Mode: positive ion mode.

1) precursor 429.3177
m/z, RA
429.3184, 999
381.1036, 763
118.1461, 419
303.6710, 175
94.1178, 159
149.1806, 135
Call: Ion formula probably C22H46NaO6+. A better scan would help confirm this. Some main peaks are unassigned, so the spectrum may be mixed. Retention 532 s.

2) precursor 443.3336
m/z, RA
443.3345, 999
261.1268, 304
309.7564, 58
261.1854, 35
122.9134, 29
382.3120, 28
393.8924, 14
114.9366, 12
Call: The ion is C23H48NaO6+. A better scan would help confirm this. Retention 540 s.

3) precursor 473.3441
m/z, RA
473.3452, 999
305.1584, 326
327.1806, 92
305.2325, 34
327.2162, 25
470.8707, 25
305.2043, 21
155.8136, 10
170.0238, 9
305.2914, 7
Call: Ion formula probably C24H50NaO7+. A better scan would help confirm this. Confidence 0.84. Retention 541 s.
Structure candidates for C24H50O7 [M+Na]+, most likely first: Hexaethylene glycol monododecyl ether, CCCCCCCCCCCCOCCOCCOCCOCCOCCOCCO 0.29 | CC(C)CC(C)CC(CC(C)C)OCCOCCOCCOCCOCCOCCO 0.06 | something else 0.65
Peaks: m/z 305.1584 C12H26NaO7+ | m/z 305.2325 C16H33O5+ | m/z 473.3452 C24H50NaO7+ (precursor)

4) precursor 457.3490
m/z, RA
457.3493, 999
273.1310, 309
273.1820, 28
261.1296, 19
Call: Ion formula probably C24H50NaO6+. A better scan would help confirm this. Confidence 0.69. Retention 545 s.
Structure candidates for C24H50O6 [M+Na]+, most likely first: CCCCCCCCCCCCCCOCCOCCOCCOCCOCCO 0.24 | something else 0.76
Peaks: m/z 261.1296 C10H22NaO6+ | m/z 273.1310 C11H22NaO6+ | m/z 457.3493 C24H50NaO6+ (precursor)

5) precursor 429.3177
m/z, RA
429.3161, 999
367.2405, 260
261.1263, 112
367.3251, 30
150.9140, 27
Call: Ion formula probably C22H46NaO6+. A better scan would help confirm this. Retention 561 s.

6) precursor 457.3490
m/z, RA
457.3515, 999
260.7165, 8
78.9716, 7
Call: Ion formula probably C24H50NaO6+. A better scan would help confirm this. Retention 573 s.

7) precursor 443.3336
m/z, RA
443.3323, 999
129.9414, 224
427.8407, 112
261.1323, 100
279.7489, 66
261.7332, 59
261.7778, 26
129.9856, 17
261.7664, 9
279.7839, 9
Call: Ion formula probably C23H48NaO6+. A better scan would help confirm this. Retention 574 s.

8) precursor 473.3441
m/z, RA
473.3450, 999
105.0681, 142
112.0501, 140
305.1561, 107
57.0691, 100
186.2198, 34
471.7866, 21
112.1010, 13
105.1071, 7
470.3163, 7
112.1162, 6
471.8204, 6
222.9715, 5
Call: [M+Na]+ of C24H50O7; a weak lead is Hexaethylene glycol monododecyl ether, CCCCCCCCCCCCOCCOCCOCCOCCOCCOCCO or something close to it. Likely class: Organooxygen compounds. A better scan would help confirm this. Confidence 0.64. Retention 576 s.
Structure candidates for C24H50O7 [M+Na]+, most likely first: Hexaethylene glycol monododecyl ether, CCCCCCCCCCCCOCCOCCOCCOCCOCCOCCO 0.64 | something else 0.36
Peaks: m/z 57.0691 C4H9+ | m/z 305.1561 C12H26NaO7+ | m/z 473.3450 C24H50NaO7+ (precursor)

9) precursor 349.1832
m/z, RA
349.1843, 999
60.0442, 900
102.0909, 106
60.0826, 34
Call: Fragments with one fitting formula: 60.0442 C2H6NO+. Formula: undetermined. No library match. Retention 584 s.

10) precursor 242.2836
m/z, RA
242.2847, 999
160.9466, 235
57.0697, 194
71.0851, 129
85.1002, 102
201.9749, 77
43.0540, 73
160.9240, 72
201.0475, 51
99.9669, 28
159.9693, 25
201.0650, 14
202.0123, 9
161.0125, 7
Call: The ion is C16H36N+. Likely class: Organonitrogen compounds. Confidence 0.99. Retention 592 s.
Peaks: m/z 43.0540 C3H7+ | m/z 57.0697 C4H9+ | m/z 71.0851 C5H11+ | m/z 85.1002 C6H13+ | m/z 242.2847 C16H36N+ (precursor)

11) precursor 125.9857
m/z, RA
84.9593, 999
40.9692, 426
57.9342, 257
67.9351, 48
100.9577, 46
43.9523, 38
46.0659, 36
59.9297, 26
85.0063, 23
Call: Likely inorganic or metal-containing ion. A better scan would help confirm this. Confidence 0.65. Retention 593 s.

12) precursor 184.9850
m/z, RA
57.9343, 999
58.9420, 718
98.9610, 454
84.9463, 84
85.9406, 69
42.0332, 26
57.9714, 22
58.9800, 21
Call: Likely inorganic or metal-containing ion. Confidence 0.80. Retention 594 s.

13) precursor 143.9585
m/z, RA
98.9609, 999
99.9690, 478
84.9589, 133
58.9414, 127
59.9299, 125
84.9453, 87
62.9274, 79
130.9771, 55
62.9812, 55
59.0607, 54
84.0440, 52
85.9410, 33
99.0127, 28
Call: Likely inorganic or metal-containing ion. Confidence 0.80. Retention 594 s.

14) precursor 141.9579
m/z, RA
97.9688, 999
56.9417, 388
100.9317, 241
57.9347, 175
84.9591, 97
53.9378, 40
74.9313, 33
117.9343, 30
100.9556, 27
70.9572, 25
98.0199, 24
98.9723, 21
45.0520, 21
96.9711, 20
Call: Likely inorganic or metal-containing ion. Confidence 0.80. Retention 596 s.

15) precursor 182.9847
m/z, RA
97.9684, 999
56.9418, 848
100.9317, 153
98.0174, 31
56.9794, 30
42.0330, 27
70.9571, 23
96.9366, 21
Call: Likely iron adduct ion: FeC5H7N2O2+. Confidence 0.81. Retention 599 s.

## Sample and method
Source: Thapsia garganica
Preparation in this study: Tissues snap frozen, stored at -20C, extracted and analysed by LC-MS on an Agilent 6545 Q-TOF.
Data set: Thapsia Chemical Defense
MassIVE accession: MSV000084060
